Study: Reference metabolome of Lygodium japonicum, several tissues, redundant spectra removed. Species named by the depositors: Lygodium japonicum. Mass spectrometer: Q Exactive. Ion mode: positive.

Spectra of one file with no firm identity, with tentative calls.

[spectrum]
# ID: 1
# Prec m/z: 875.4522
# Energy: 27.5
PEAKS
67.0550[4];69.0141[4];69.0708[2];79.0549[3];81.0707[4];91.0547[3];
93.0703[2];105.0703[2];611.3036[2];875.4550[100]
Low-mass fragments fit 105.0703 C8H9+, 93.0703 C7H9+, 91.0547 C7H7+, 79.0549 C6H7+. Often a marker: 91.0547 (benzyl or tropylium); isomers are possible.

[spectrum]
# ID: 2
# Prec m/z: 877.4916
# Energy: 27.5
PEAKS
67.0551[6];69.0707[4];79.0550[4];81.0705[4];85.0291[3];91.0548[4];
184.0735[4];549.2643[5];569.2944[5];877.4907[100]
Low-mass fragments fit 91.0548 C7H7+, 85.0291 C4H5O2+, 81.0705 C6H9+. Often a marker: 91.0548 (benzyl or tropylium); isomers are possible.

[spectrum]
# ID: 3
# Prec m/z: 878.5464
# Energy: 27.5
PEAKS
67.0551[13] <C5H7+>;71.0863[11] <C5H11+>;79.0549[17] <C6H7+>;81.0705[15] <C6H9+>;91.0548[14] <C7H7+>;93.0704[18] <C7H9+>;
95.0861[15] <C7H11+>;281.1747[18] <C16H25O4+>;313.2735[37] <C19H37O3+>;519.4045[100] <C32H55O5+>
C44H80NO16+; most likely C44H76O16 as [M+NH4]+. No structure assigned. Confidence 0.77.

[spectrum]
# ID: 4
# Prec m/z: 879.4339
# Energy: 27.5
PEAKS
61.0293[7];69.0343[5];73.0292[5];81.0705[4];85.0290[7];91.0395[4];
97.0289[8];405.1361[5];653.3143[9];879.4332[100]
Low-mass fragments fit 97.0289 C5H5O2+, 91.0395 C3H7O3+, 85.0290 C4H5O2+, 81.0705 C6H9+.

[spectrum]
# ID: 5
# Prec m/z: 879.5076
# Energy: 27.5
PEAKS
67.0551[7] <C5H7+>;69.0706[4] <C5H9+>;79.0550[4] <C6H7+>;81.0705[6] <C6H9+>;85.0292[4] <C4H5O2+>;93.0705[4] <C7H9+>;
97.0290[4] <C5H5O2+>;551.2825[5] <C27H44NaO10+>;569.2922[7];879.5076[100] <precursor>
C45H76NaO15+; most likely C45H76O15 as [M+Na]+. No structure assigned. Confidence 0.72.

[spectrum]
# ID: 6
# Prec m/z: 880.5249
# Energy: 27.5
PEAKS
67.0550[20] <C5H7+>;71.0863[29] <C5H11+>;81.0705[28] <C6H9+>;83.0862[21] <C6H11+>;93.0704[24] <C7H9+>;95.0861[25] <C7H11+>;
163.1117[23] <C11H15O+>;283.1539[79] <C15H23O5+>;313.2734[100];521.3835[86] <C31H53O6+>
C43H78NO17+; most likely C43H74O17 as [M+NH4]+. No structure assigned. Confidence 0.76.

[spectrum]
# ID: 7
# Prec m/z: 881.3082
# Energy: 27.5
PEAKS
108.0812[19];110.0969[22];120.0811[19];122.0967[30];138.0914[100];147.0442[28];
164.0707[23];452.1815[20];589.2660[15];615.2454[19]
Low-mass fragments fit 138.0914 C8H12NO+, 122.0967 C8H12N+, 120.0811 C8H10N+, 110.0969 C7H12N+, 108.0812 C7H10N+. Often a marker: 120.0811 (phenylalanine immonium); isomers are possible.

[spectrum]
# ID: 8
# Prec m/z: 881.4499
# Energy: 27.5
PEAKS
61.0293[7] <C2H5O2+>;67.0551[5] <C5H7+>;73.0292[5] <C3H5O2+>;81.0705[6] <C6H9+>;85.0291[9] <C4H5O2+>;97.0290[7] <C5H5O2+>;
405.1369[5] <C15H26NaO11+>;493.2776[6] <C25H42NaO8+>;655.3294[7];881.4494[100] <precursor>
Ion formula probably C43H70NaO17+. Confidence 0.65.

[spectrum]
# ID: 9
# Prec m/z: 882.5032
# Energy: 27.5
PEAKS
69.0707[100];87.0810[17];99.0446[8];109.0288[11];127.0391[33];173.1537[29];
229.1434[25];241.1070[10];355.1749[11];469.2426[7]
Low-mass fragments fit 173.1537 C10H21O2+, 127.0391 C6H7O3+, 109.0288 C6H5O2+, 99.0446 C5H7O2+, 87.0810 C5H11O+.

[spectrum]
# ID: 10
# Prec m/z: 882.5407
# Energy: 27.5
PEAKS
67.0550[24] <C5H7+>;81.0342[38] <C5H5O+>;81.0705[30] <C6H9+>;85.0290[24] <C4H5O2+>;91.0548[23] <C7H7+>;193.1223[25] <C12H17O2+>;
211.1330[36] <C12H19O3+>;285.1696[50] <C15H25O5+>;313.2735[73] <C19H37O3+>;523.3990[100] <C31H55O6+>
C43H80NO17+; most likely C43H76O17 as [M+NH4]+. No structure assigned. Confidence 0.81.

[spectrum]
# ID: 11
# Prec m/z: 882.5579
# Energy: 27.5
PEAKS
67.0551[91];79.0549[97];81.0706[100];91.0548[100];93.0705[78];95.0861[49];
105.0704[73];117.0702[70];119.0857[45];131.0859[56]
Low-mass fragments fit 131.0859 C10H11+, 119.0857 C9H11+, 117.0702 C9H9+, 105.0704 C8H9+, 95.0861 C7H11+, 93.0705 C7H9+, 91.0548 C7H7+, 81.0706 C6H9+, 79.0549 C6H7+. Often a marker: 91.0548 (benzyl or tropylium); isomers are possible.

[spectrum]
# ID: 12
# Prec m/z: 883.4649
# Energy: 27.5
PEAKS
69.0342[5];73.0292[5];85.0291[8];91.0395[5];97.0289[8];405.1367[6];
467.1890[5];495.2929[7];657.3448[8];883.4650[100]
Low-mass fragments fit 97.0289 C5H5O2+, 91.0395 C3H7O3+, 85.0291 C4H5O2+, 73.0292 C3H5O2+, 69.0342 C4H5O+.

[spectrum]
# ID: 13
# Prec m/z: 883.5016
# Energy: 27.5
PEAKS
69.0343[5] <C4H5O+>;73.0292[4] <C3H5O2+>;85.0291[7] <C4H5O2+>;91.0396[4] <C3H7O3+>;97.0289[6] <C5H5O2+>;405.1360[5];
465.2098[5] <C22H34NaO9+>;497.3080[6];659.3618[7] <C31H56NaO13+>;883.5021[100] <precursor>
C44H76NaO16+; most likely C44H76O16 as [M+Na]+. No structure assigned. Confidence 0.80.

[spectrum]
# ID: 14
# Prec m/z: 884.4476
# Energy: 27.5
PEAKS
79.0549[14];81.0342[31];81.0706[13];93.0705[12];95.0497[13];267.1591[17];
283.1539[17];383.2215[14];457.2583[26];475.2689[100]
Low-mass fragments fit 95.0497 C6H7O+, 93.0705 C7H9+, 81.0706 C6H9+, 81.0342 C5H5O+, 79.0549 C6H7+.

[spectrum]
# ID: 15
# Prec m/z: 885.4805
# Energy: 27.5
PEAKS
69.0707[3] <C5H9+>;73.0292[4] <C3H5O2+>;85.0290[6] <C4H5O2+>;91.0395[4] <C3H7O3+>;97.0288[5] <C5H5O2+>;405.1372[5] <C15H26NaO11+>;
497.3082[5] <C25H46NaO8+>;629.2399[3];659.3601[8];885.4805[100] <precursor>
C43H74NaO17+; most likely C43H74O17 as [M+Na]+. No structure assigned. Confidence 0.80.

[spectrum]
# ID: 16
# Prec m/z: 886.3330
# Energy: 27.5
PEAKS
83.0498[42] <C5H7O+>;91.0548[6] <C7H7+>;119.0494[16] <C8H7O+>;135.0441[9] <C8H7O2+>;145.0284[7] <C9H5O2+>;147.0440[100] <C9H7O2+>;
163.0390[71] <C9H7O3+>;165.0548[7] <C9H9O3+>;247.0965[42] <C14H15O4+>;263.0916[35] <C14H15O5+>
Ion formula probably C40H56NO21+. Confidence 0.58.

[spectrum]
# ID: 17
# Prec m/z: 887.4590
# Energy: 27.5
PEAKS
69.0707[1] <C5H9+>;73.0293[1] <C3H5O2+>;269.1361[4] <C12H22NaO5+>;383.2036[9];455.2249[7] <C21H36NaO9+>;509.2382[1];
527.2476[2] <C24H40NaO11+>;641.3188[2] <C32H49O13+>;773.3925[1] <C36H62NaO16+>;887.4619[100] <precursor>
Composition C42H72NaO18+; not identified further. Class: Peptidomimetics. Confidence 0.98.

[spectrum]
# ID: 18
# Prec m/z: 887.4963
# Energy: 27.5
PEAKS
69.0343[3] <C4H5O+>;73.0291[4] <C3H5O2+>;85.0290[7] <C4H5O2+>;91.0396[4] <C3H7O3+>;97.0289[6] <C5H5O2+>;405.1364[5] <C15H26NaO11+>;
469.2042[4] <C21H34NaO10+>;497.3083[5] <C25H46NaO8+>;659.3608[7] <C31H56NaO13+>;887.4961[100] <precursor>
C43H76NaO17+; most likely C43H76O17 as [M+Na]+. No structure assigned. Confidence 0.76.

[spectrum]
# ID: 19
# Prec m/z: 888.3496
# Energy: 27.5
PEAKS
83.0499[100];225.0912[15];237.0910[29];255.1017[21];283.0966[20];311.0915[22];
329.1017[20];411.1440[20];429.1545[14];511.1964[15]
Low-mass fragments fit 83.0499 C5H7O+.

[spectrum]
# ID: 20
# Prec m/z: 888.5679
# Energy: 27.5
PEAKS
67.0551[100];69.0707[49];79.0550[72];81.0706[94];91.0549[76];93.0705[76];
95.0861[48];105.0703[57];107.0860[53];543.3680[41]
Low-mass fragments fit 107.0860 C8H11+, 105.0703 C8H9+, 95.0861 C7H11+, 93.0705 C7H9+, 91.0549 C7H7+, 81.0706 C6H9+, 79.0550 C6H7+. Often a marker: 91.0549 (benzyl or tropylium); isomers are possible.

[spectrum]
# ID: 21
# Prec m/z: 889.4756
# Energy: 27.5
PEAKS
69.0707[2] <C5H9+>;85.0291[1] <C4H5O2+>;184.0736[1] <C9H12O4+•>;269.1380[2];383.2052[4] <C18H32NaO7+>;415.1967[1] <C20H31O9+>;
455.2252[2] <C21H36NaO9+>;529.2631[6] <C24H42NaO11+>;643.3307[2] <C30H52NaO13+>;889.4765[100] <precursor>
[M+Na]+ of C42H74O18; a weak lead is CCC(C)C(O)C(=O)OC(C(=O)OC(C(=O)OCC(O)C(O)C(O)C(O)COC(=O)C(OC(=O)C(OC(=O)C(O)C(C)CC)C(C)CC)C(C)CC)C(C)CC)C(C)CC or something close to it. Class: Peptidomimetics. Confidence 0.52.
Structure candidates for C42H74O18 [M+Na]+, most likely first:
  CCC(C)C(O)C(=O)OC(C(=O)OC(C(=O)OCC(O)C(O)C(O)C(O)COC(=O)C(OC(=O)C(OC(=O)C(O)C(C)CC)C(C)CC)C(C)CC)C(C)CC)C(C)CC (18%)
  CCC(C)C(O)C(=O)OC(C(=O)OC(C(=O)OC(C(=O)OC(C(=O)OC(C(=O)OCC(O)C(O)C(O)C(O)CO)C(C)CC)C(C)CC)C(C)CC)C(C)CC)C(C)CC (in silico) (5%)
  something else (77%)

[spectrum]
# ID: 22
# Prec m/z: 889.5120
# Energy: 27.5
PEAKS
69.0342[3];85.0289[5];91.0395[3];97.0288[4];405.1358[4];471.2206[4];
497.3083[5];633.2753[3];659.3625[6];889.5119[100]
Low-mass fragments fit 97.0288 C5H5O2+, 91.0395 C3H7O3+, 85.0289 C4H5O2+, 69.0342 C4H5O+.

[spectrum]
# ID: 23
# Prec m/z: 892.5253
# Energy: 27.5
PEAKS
71.0500[26] <C4H7O+>;71.0863[55] <C5H11+>;81.0342[11] <C5H5O+>;97.0289[5] <C5H5O2+>;99.0810[100] <C6H11O+>;109.0288[21] <C6H5O2+>;
127.0392[34] <C6H7O3+>;225.1118[7] <C12H17O4+>;313.1647[36] <C16H25O6+>;341.1956[5] <C18H29O6+>
Ion formula probably C44H78NO17+. Confidence 0.62.

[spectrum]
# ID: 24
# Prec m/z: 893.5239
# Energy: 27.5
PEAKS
67.0551[5] <C5H7+>;79.0551[5] <C6H7+>;81.0707[5] <C6H9+>;85.0292[5] <C4H5O2+>;93.0704[4] <C7H9+>;97.0289[4] <C5H5O2+>;
243.0843[4] <C9H16NaO6+>;551.2820[5];583.3077[6];893.5231[100] <precursor>
C46H78NaO15+; most likely C46H78O15 as [M+Na]+. No structure assigned. Confidence 0.77.

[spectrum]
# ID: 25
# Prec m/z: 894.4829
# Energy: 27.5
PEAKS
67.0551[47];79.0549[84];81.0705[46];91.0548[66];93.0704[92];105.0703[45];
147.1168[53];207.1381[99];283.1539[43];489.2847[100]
Low-mass fragments fit 147.1168 C11H15+, 105.0703 C8H9+, 93.0704 C7H9+, 91.0548 C7H7+, 81.0705 C6H9+, 79.0549 C6H7+. Often a marker: 91.0548 (benzyl or tropylium); isomers are possible.

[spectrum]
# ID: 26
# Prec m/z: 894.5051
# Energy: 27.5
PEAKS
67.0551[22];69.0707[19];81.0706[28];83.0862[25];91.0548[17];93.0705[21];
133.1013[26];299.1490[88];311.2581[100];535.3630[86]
Low-mass fragments fit 133.1013 C10H13+, 93.0705 C7H9+, 91.0548 C7H7+, 83.0862 C6H11+, 81.0706 C6H9+. Often a marker: 91.0548 (benzyl or tropylium); isomers are possible.

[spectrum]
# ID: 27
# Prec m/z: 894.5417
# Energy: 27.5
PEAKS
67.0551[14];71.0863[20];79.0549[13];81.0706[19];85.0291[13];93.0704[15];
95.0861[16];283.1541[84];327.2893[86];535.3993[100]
Low-mass fragments fit 95.0861 C7H11+, 93.0704 C7H9+, 85.0291 C4H5O2+, 81.0706 C6H9+, 79.0549 C6H7+.

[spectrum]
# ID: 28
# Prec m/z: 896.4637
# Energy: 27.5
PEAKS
79.0549[19] <C6H7+>;81.0342[16] <C5H5O+>;81.0705[15] <C6H9+>;93.0704[23] <C7H9+>;145.1012[16] <C11H13+>;163.1118[28] <C11H15O+>;
209.1172[17] <C12H17O3+>;227.1277[13] <C12H19O4+>;283.1539[100] <C15H23O5+>;491.2636[42] <C27H39O8+>
Ion formula probably C45H70NO17+. Confidence 0.65.

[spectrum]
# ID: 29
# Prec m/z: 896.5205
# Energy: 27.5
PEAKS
67.0550[14] <C5H7+>;71.0863[16] <C5H11+>;81.0705[17] <C6H9+>;83.0862[14] <C6H11+>;91.0548[13] <C7H7+>;95.0861[17] <C7H11+>;
133.1013[20] <C10H13+>;299.1488[79] <C15H23O6+>;313.2734[100];537.3785[88] <C31H53O7+>
C43H78NO18+; most likely C43H74O18 as [M+NH4]+. No structure assigned. Confidence 0.90.

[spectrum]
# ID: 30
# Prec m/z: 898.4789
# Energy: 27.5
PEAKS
79.0549[39] <C6H7+>;81.0341[58] <C5H5O+>;81.0705[34] <C6H9+>;91.0548[39] <C7H7+>;93.0704[40] <C7H9+>;193.1224[38] <C12H17O2+>;
211.1328[71] <C12H19O3+>;283.1539[100] <C15H23O5+>;285.1696[33] <C15H25O5+>;493.2795[68] <C27H41O8+>
C45H72NO17+; most likely C45H68O17 as [M+NH4]+. No structure assigned. Class: Carboxylic acids and derivatives. Confidence 0.79.
Structure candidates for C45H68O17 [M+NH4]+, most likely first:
  Bryostatin 8, CCCC(=O)OC1CC2CC(O)CC(=O)OC(C(C)O)CC3CC(=CC(=O)OC)C(OC(=O)CCC)C(O)(O3)C(C)(C)C=CC3CC(=CC(=O)OC)CC(CC(O)(O2)C1(C)C)O3 (29%)
  CCCCCC#CC(=O)OC1C(=CC(=O)OC)CC2CC(C(C)O)OC(=O)CC(O)CC3CC(OC(C)=O)C(C)(C)C(O)(CC4CC(O)(CO)CC(C=CC(C)(C)C1(O)O2)O4)O3 (11%)
  CCCC(=O)OC1C(=CC(=O)OC)CC2CC(C(C)O)OC(=O)CC(O)CC3CC(OC(=O)C(C)(C)C)C(C)(C)C(O)(CC4CC(=CC(=O)OC)CC(C=CC(C)C1(O)O2)O4)O3 (6%)
  something else (54%)

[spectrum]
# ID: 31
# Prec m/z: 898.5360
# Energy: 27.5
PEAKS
67.0551[30] <C5H7+>;71.0863[29] <C5H11+>;81.0706[30] <C6H9+>;95.0861[29] <C7H11+>;163.1118[30] <C11H15O+>;283.1541[42] <C15H23O5+>;
301.1645[42] <C15H25O6+>;313.2736[100] <C19H37O3+>;521.3839[59] <C31H53O6+>;539.3946[95] <C31H55O7+>
Ion formula probably C43H80NO18+.

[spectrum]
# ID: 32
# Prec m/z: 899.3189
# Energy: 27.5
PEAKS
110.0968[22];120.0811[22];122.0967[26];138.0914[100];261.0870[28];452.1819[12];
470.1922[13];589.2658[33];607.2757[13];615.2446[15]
Low-mass fragments fit 138.0914 C8H12NO+, 122.0967 C8H12N+, 120.0811 C8H10N+, 110.0968 C7H12N+. Often a marker: 120.0811 (phenylalanine immonium); isomers are possible.

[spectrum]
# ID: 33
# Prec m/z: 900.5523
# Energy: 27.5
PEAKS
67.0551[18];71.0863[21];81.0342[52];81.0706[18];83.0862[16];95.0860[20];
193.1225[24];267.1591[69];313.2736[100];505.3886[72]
Low-mass fragments fit 95.0860 C7H11+, 83.0862 C6H11+, 81.0706 C6H9+, 81.0342 C5H5O+, 71.0863 C5H11+.

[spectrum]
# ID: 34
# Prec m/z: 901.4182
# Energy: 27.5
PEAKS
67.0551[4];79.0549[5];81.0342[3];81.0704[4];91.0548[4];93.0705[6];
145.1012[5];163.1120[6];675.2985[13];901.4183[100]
Low-mass fragments fit 163.1120 C11H15O+, 145.1012 C11H13+, 93.0705 C7H9+, 91.0548 C7H7+, 81.0704 C6H9+, 81.0342 C5H5O+, 79.0549 C6H7+. Often a marker: 91.0548 (benzyl or tropylium); isomers are possible.
